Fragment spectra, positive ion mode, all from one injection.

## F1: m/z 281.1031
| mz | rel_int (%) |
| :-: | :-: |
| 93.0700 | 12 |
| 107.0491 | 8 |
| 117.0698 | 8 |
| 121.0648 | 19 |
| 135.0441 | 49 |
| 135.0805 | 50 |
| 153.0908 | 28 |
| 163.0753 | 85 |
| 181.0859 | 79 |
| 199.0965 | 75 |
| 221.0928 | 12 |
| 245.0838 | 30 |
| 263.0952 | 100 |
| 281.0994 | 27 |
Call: Fragments with one fitting formula: 135.0805 C9H11O+, 121.0648 C8H9O+, 117.0698 C9H9+, 107.0491 C7H7O+, 93.0700 C7H9+. Observed at 8.0 min.

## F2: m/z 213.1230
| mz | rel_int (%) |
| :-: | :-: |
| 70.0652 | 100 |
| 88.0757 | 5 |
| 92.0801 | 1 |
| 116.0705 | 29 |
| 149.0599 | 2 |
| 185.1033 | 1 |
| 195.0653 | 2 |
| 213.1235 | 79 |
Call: [M+H]+ of C10H16N2O3; a weak lead is Pro-Pro, O=C(O)C1CCCN1C(=O)C1CCCN1 or something close to it. Class: Carboxylic acids and derivatives. (p = 0.51). Observed at 8.0 min.
Annotated peaks: 70.0652 C4H8N+ (loss of C6H9NO3); 88.0757 C4H10NO+ (loss of C6H7NO2); 116.0705 C5H10NO2+ (loss of C5H7NO); 213.1235 C10H17N2O3+ precursor
Structure candidates for C10H16N2O3 [M+H]+, most likely first: Pro-Pro, O=C(O)C1CCCN1C(=O)C1CCCN1 (0.43); something else (0.57)

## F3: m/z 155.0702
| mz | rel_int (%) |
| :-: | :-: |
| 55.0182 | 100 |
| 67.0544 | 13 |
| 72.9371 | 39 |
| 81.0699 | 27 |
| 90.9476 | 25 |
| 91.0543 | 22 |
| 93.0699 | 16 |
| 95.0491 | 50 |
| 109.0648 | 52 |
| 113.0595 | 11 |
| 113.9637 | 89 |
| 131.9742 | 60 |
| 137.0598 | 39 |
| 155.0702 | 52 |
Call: Likely formula C8H10O3 ([M+H]+, ion C8H11O3+). (p = 0.72). Observed at 7.9 min.
Annotated peaks: 55.0182 C3H3O+ (loss of C5H8O2); 67.0544 C5H7+ (loss of C3H4O3); 81.0699 C6H9+ (loss of C2H2O3); 91.0543 C7H7+ (loss of CH2O2 + H2O); 93.0699 C7H9+ (loss of CH2O3); 95.0491 C6H7O+ (loss of C2H4O2); 109.0648 C7H9O+ (loss of CH2O2); 113.0595 C6H9O2+ (loss of C2H2O); 137.0598 C8H9O2+ (loss of H2O); 155.0702 C8H11O3+ precursor

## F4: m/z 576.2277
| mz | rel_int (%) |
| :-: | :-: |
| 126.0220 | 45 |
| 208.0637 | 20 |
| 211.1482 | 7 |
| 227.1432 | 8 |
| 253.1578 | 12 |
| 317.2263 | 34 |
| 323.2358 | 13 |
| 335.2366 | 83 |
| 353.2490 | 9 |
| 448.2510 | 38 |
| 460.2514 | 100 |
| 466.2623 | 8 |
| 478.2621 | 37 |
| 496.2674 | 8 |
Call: Ion formula probably C26H42NO9S2+. (p = 0.50). Observed at 8.0 min.
Annotated peaks: 126.0220 C2H8NO3S+; 208.0637 C7H14NO4S+; 211.1482 C16H19+; 227.1432 C16H19O+; 253.1578 C18H21O+; 317.2263 C24H29+; 323.2358 C23H31O+; 335.2366 C24H31O+; 448.2510 C25H38NO4S+ (loss of CH4O5S); 466.2623 C25H40NO5S+ (loss of CH2O4S); 478.2621 C26H40NO5S+ (loss of H2O4S)

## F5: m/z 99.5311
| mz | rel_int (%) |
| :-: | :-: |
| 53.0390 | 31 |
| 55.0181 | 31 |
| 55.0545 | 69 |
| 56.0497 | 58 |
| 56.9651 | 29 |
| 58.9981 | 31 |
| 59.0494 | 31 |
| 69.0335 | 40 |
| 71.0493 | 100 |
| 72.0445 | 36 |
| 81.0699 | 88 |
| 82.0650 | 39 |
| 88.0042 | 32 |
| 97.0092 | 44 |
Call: Unknown. Observed at 8.1 min.

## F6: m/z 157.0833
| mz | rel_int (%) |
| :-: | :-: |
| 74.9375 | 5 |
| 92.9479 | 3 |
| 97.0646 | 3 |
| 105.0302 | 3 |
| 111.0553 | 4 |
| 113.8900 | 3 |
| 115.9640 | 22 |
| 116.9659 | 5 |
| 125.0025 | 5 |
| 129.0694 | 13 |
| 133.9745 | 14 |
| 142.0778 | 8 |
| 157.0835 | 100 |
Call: Fragments with one fitting formula: 111.0553 C5H7N2O+. Observed at 7.9 min.

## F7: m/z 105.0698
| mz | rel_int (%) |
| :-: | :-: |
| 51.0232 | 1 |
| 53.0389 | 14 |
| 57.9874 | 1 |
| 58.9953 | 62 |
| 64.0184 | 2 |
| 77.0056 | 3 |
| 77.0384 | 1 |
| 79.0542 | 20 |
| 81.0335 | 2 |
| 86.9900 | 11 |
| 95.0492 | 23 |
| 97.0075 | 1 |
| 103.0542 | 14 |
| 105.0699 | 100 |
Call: The ion is C8H9+. Observed at 8.1 min.

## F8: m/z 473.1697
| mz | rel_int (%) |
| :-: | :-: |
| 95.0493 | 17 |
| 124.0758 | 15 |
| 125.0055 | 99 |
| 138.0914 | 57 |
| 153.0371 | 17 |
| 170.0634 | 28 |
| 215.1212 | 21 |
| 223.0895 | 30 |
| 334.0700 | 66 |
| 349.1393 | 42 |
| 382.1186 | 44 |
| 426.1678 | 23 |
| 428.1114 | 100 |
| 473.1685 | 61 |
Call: Mass differences fit C2H7N to 428.1114. Fragments with one fitting formula: 138.0914 C8H12NO+, 124.0758 C7H10NO+, 95.0493 C6H7O+. Candidate ion formulas, none certain: C19H29N4O8S+ 0.20. Observed at 7.8 min.

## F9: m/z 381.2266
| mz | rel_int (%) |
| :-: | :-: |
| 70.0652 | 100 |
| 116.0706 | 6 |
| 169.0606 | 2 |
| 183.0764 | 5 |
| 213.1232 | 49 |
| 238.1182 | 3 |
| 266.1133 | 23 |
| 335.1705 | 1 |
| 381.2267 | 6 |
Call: Fragments with one fitting formula: 116.0706 C5H10NO2+, 70.0652 C4H8N+. Possible markers: 70.0652 (proline immonium). Observed at 8.1 min.

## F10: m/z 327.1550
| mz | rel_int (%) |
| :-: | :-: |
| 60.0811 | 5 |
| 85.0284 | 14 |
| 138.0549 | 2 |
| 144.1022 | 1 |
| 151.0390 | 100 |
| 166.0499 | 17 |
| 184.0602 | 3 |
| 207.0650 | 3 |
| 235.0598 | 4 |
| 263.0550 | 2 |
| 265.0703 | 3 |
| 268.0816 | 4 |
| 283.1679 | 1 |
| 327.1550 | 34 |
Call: Candidate ion formulas, none certain: C15H23N2O6+ 0.81. The first would be C15H22N2O6 as [M+H]+. If C15H23N2O6+: fragment formulas: 268.0816 C12H14NO6+, 166.0499 C8H8NO3+, 151.0390 C8H7O3+, 85.0284 C4H5O2+, 60.0811 C3H10N+. Observed at 8.1 min.

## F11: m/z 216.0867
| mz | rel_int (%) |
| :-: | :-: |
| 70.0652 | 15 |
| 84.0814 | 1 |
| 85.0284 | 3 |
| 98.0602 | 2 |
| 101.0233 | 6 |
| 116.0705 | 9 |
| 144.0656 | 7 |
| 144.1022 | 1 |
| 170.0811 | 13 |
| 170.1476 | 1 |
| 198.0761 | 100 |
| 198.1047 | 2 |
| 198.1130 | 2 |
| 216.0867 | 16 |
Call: [M+H]+ of C9H13NO5, probably Succinyl-L-proline, O=C(O)CCC(=O)N1CCCC1C(=O)O. Class: Carboxylic acids and derivatives. (p = 0.75). Observed at 8.0 min.
Annotated peaks: 70.0652 C4H8N+ pyrrolinium (proline/pyrrolidine immonium); 101.0233 C4H5O3+ (*C(=O)CCC(=O)O); 116.0705 C5H10NO2+ (*N1CCCC1C(=O)O); 144.0656 C6H10NO3+ (*C(=O)N1CCCC1C(=O)O); 170.0811 C8H12NO3+ (loss of CH2O2); 198.0761 C9H12NO4+ (loss of H2O); 216.0867 C9H14NO5+ precursor
Structure candidates for C9H13NO5 [M+H]+, most likely first: Succinyl-L-proline, O=C(O)CCC(=O)N1CCCC1C(=O)O (0.75); something else (0.25)

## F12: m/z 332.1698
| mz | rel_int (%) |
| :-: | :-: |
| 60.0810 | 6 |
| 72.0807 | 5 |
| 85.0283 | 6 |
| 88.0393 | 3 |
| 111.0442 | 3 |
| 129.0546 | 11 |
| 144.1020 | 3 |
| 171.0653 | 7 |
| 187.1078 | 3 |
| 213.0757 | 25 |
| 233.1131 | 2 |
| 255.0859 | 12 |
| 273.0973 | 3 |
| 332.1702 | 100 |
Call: Probably CAR 8:2;O3, C15H25NO7, as [M+H]+. (p = 0.72). Observed at 8.0 min.
Annotated peaks: 60.0810 C3H10N+; 72.0807 C4H10N+; 85.0283 C4H5O2+; 88.0393 C3H6NO2+; 111.0442 C6H7O2+; 129.0546 C6H9O3+; 144.1020 C7H14NO2+ (loss of C8H12O5); 171.0653 C8H11O4+ (loss of C7H15NO3); 213.0757 C10H13O5+ (loss of C5H13NO2); 255.0859 C12H15O6+ (loss of C3H11NO); 273.0973 C12H17O7+ (loss of C3H9N); 332.1702 C15H26NO7+ precursor

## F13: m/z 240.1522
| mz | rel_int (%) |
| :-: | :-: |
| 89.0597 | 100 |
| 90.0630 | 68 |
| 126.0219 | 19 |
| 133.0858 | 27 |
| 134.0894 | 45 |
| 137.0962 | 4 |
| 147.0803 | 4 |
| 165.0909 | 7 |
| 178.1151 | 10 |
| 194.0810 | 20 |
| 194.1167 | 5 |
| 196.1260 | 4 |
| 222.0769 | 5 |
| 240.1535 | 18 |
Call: The ion is C10H23O6+. The selected precursor is its M+1 isotope peak. Observed at 8.1 min.

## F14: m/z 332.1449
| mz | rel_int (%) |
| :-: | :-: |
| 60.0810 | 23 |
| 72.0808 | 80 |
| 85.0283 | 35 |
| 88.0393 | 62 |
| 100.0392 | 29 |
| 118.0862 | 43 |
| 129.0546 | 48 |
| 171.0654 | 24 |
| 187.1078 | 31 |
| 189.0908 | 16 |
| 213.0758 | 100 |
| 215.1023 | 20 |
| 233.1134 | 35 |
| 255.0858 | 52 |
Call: Ion formula probably C13H22N3O7+. (p = 0.87). Observed at 8.0 min.
Annotated peaks: 60.0810 C3H10N+; 72.0808 C4H10N+; 85.0283 C4H5O2+; 88.0393 C3H6NO2+; 100.0392 C4H6NO2+; 118.0862 C5H12NO2+; 129.0546 C6H9O3+; 171.0654 C8H11O4+ (loss of C5H11N3O3); 187.1078 C8H15N2O3+ (loss of C5H7NO4); 189.0908 C12H13O2+ (loss of CH9N3O5); 213.0758 C10H13O5+ (loss of C3H9N3O2); 215.1023 C9H15N2O4+ (loss of C4H7NO3); 233.1134 C9H17N2O5+ (loss of C4H5NO2); 255.0858 C12H15O6+ (loss of CH7N3O)

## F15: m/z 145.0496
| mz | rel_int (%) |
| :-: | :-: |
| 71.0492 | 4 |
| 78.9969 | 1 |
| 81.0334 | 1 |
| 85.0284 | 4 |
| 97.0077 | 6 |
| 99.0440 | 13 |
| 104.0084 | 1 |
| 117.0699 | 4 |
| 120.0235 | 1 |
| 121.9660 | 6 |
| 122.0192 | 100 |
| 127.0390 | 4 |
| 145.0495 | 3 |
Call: The ion is C6H9O4+. Some main peaks are unassigned, so the spectrum may be mixed. Observed at 8.0 min.

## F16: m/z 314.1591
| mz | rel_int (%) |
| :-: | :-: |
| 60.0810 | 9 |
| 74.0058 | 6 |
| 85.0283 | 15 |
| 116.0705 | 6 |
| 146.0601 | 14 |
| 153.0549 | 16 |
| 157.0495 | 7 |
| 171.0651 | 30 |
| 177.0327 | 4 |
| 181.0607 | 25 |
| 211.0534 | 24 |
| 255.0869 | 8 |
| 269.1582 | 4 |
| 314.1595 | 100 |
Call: Likely formula C15H23NO6 ([M+H]+, ion C15H24NO6+). Class: Fatty Acyls. (p = 0.76). Observed at 7.8 min.
Annotated peaks: 60.0810 C3H10N+; 85.0283 C4H5O2+; 116.0705 C5H10NO2+ (loss of C10H14O4); 146.0601 C9H8NO+ (loss of C6H16O5); 153.0549 C8H9O3+ (loss of C7H15NO3); 157.0495 C7H9O4+ (loss of C8H15NO2); 171.0651 C8H11O4+ (loss of C7H13NO2); 255.0869 C12H15O6+ (loss of C3H9N); 314.1595 C15H24NO6+ precursor

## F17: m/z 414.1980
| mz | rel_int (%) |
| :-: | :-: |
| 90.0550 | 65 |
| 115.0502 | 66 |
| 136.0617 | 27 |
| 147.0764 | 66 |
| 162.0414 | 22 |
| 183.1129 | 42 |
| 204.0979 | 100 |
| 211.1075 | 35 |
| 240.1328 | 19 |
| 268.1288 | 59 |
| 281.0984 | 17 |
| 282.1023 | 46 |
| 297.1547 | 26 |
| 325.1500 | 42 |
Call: Ion formula probably C17H28N5O7+. (p = 0.87). Observed at 8.1 min.
Annotated peaks: 90.0550 C3H8NO2+; 115.0502 C4H7N2O2+; 136.0617 C5H6N5+; 147.0764 C5H11N2O3+; 162.0414 C6H4N5O+; 183.1129 C9H15N2O2+; 204.0979 C7H14N3O4+; 211.1075 C10H15N2O3+; 268.1288 C12H18N3O4+ (loss of C5H10N2O3); 297.1547 C13H21N4O4+ (loss of C4H7NO3); 325.1500 C14H21N4O5+ (loss of C3H7NO2)

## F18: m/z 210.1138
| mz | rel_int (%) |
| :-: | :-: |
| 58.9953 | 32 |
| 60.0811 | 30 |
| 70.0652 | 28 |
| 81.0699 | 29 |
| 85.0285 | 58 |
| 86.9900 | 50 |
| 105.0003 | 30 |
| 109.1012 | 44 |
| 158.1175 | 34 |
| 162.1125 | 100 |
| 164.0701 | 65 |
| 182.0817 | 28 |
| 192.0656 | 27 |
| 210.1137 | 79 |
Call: Mass differences fit C2H4 to 182.0817. Fragments with one fitting formula: 109.1012 C8H13+, 85.0285 C4H5O2+, 81.0699 C6H9+, 70.0652 C4H8N+, 60.0811 C3H10N+. Possible markers: 85.0285 (the acylcarnitine marker), 70.0652 (proline immonium). Observed at 8.1 min.

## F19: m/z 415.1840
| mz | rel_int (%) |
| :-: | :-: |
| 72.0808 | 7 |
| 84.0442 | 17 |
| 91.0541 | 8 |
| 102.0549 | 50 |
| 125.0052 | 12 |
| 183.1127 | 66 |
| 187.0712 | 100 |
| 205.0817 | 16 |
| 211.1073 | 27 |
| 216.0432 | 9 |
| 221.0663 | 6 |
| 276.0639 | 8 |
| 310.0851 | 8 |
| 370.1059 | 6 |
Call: Fragments with one fitting formula: 102.0549 C4H8NO2+, 91.0541 C7H7+, 84.0442 C4H6NO+, 72.0808 C4H10N+. Possible markers: 84.0442 (glutamate or glutamine fragment). Observed at 7.9 min.

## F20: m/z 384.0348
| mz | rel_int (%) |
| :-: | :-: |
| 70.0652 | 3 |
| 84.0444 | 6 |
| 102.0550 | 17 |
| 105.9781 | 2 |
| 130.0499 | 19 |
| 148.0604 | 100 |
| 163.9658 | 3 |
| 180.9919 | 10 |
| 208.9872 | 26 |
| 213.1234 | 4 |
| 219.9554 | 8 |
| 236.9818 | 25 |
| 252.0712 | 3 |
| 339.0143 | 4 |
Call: Fragments with one fitting formula: 148.0604 C5H10NO4+, 130.0499 C5H8NO3+, 102.0550 C4H8NO2+, 84.0444 C4H6NO+. Candidate ion formulas, none certain: C10H16N3O9P2+ 0.18. Observed at 8.1 min.

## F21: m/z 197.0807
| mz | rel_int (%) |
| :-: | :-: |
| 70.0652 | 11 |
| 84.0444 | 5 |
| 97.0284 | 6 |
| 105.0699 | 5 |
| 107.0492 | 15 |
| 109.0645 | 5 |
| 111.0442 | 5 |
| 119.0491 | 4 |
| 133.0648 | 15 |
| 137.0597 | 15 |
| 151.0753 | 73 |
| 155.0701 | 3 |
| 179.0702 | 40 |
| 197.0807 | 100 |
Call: Mass differences fit H2O to 179.0702, CH2O2 to 151.0753, C2H4O2 to 137.0597, CH2O2 + H2O to 133.0648. Fragments with one fitting formula: 111.0442 C6H7O2+, 109.0645 C7H9O+, 107.0492 C7H7O+, 105.0699 C8H9+, 97.0284 C5H5O2+. Observed at 7.8 min.

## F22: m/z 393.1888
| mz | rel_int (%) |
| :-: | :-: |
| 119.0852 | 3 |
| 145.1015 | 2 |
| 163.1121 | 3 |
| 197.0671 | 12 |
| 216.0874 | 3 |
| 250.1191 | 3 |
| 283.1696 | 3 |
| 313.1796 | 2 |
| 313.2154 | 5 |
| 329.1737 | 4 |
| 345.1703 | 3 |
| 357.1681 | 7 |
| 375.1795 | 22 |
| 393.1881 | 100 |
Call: Mass differences fit H2O to 375.1795, 2 H2O to 357.1681, CH2O2 + H2O to 329.1737. Fragments with one fitting formula: 163.1121 C11H15O+, 145.1015 C11H13+, 119.0852 C9H11+. Observed at 7.9 min.

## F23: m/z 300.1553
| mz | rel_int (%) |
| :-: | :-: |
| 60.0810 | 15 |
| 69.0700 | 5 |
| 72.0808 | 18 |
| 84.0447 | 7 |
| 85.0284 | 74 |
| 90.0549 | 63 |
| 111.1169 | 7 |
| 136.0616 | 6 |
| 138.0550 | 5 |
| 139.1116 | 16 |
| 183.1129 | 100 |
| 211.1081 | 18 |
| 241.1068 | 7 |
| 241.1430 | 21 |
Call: Ion formula probably C13H22N3O5+. This ion alone may not settle the call. (p = 0.86). Observed at 8.1 min.
Annotated peaks: 60.0810 C3H10N+; 69.0700 C5H9+; 72.0808 C4H10N+; 84.0447 C4H6NO+; 85.0284 C4H5O2+; 90.0549 C3H8NO2+; 111.1169 C8H15+ (loss of C5H7N3O5); 138.0550 C7H8NO2+ (loss of C6H14N2O3); 139.1116 C9H15O+ (loss of C4H7N3O4); 183.1129 C9H15N2O2+ (loss of C4H7NO3); 211.1081 C10H15N2O3+ (loss of C3H7NO2); 241.1068 C12H17O5+ (loss of CH5N3)

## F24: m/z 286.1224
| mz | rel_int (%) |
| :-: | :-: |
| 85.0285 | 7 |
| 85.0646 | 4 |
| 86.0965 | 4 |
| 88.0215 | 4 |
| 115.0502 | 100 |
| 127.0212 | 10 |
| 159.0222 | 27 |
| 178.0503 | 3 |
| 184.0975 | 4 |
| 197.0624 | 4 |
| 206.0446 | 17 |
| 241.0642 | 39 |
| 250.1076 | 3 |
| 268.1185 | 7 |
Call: Ion formula probably C12H20N3O3S+. (p = 0.52). Observed at 8.1 min.
Annotated peaks: 85.0285 C4H5O2+; 115.0502 C4H7N2O2+ (loss of C8H13NOS); 127.0212 C6H7OS+ (loss of C6H13N3O2); 159.0222 C5H7N2O2S+ (loss of C7H13NO); 241.0642 C10H13N2O3S+ (loss of C2H7N)

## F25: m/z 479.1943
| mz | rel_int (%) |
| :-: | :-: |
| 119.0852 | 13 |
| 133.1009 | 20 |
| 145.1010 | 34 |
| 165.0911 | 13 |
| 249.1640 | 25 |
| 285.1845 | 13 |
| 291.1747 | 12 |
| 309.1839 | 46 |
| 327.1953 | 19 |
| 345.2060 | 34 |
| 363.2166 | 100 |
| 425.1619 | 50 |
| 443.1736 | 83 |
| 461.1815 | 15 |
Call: Mass differences fit 2 H2O to 443.1736, 3 H2O to 425.1619. Fragments with one fitting formula: 165.0911 C10H13O2+, 145.1010 C11H13+, 133.1009 C10H13+, 119.0852 C9H11+. Candidate ion formulas, none certain: C24H32ClN2O6+ 0.16. Observed at 7.8 min.

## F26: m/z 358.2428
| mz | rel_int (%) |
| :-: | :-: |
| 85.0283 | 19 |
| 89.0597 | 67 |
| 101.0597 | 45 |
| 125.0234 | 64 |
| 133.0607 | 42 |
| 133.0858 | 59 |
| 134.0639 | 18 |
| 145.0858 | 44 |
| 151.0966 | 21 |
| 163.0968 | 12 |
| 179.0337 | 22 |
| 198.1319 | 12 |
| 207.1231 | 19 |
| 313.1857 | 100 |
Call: Likely formula C15H32O8 ([M+NH4]+, ion C15H36NO8+). This scan alone may not settle the call. (p = 0.74). Observed at 8.1 min.
Annotated peaks: 85.0283 C4H5O2+; 89.0597 C4H9O2+; 101.0597 C5H9O2+; 125.0234 C6H5O3+; 133.0858 C6H13O3+; 145.0858 C7H13O3+; 151.0966 C6H15O4+; 163.0968 C7H15O4+ (loss of C8H21NO4); 313.1857 C13H29O8+ (loss of C2H7N)

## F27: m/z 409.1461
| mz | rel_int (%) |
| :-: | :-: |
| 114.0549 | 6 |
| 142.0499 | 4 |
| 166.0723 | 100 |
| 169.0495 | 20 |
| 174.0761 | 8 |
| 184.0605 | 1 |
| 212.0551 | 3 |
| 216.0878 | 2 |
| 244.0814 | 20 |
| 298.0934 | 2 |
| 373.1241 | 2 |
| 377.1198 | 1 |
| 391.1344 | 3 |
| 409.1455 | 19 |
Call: Candidate ion formulas, none certain: C16H21N6O7+ 0.79. The first would be C16H20N6O7 as [M+H]+. If C16H21N6O7+: main product ions: 244.0814 C10H14NO6+, 174.0761 C7H12NO4+, 169.0495 C8H9O4+, 166.0723 C6H8N5O+, 114.0549 C5H8NO2+. Observed at 8.0 min.

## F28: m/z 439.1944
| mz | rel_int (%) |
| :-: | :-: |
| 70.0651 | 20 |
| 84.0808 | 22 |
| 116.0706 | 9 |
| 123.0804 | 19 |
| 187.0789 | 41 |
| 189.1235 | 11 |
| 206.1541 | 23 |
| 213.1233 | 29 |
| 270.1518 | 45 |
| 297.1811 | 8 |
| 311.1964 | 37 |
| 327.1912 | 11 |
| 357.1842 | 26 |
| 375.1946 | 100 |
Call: Fragments with one fitting formula: 123.0804 C8H11O+, 116.0706 C5H10NO2+, 84.0808 C5H10N+, 70.0651 C4H8N+. Possible markers: 84.0808 (lysine or pipecolate immonium), 70.0651 (proline immonium). Observed at 8.0 min.

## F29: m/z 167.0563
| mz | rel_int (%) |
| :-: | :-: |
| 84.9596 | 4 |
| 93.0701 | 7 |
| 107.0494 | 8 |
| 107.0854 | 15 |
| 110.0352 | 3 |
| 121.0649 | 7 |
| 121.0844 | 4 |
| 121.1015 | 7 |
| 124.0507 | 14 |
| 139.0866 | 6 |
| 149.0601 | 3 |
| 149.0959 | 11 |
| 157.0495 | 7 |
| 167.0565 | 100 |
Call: The ion is C6H7N4O2+. This scan alone may not settle the call. Observed at 7.9 min.

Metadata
Organism or sample type: Homo sapiens
Sample: material: meconium; method: LC-MS/MS positive, data-dependent MS2 setting IE1
Data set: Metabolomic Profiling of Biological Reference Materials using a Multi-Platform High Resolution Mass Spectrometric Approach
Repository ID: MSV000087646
